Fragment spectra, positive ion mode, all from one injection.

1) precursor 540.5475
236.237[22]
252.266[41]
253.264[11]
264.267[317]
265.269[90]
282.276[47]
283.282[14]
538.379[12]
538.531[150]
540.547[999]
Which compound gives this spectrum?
Formula candidates: C38H70N+ (54% of fragment height). Under C38H70N+: fragment formulas: 264.267 C18H34N+, 252.266 C17H34N+, 236.237 C16H30N+. Retention 9.5 min.

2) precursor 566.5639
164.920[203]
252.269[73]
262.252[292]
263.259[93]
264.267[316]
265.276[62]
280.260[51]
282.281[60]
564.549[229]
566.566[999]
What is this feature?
Formula candidates: C40H72N+ (57% of fragment height). Under C40H72N+: main product ions: 264.267 C18H34N+, 262.252 C18H32N+, 252.269 C17H34N+. Retention 9.5 min.

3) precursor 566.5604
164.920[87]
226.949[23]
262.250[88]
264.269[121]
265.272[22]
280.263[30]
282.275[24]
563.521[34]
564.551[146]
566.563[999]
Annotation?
Formula candidates: C40H72N+ (30% of fragment height). Retention 9.6 min.

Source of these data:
Source given for the study: animalia
Mass spectrometer: maXis
Preparation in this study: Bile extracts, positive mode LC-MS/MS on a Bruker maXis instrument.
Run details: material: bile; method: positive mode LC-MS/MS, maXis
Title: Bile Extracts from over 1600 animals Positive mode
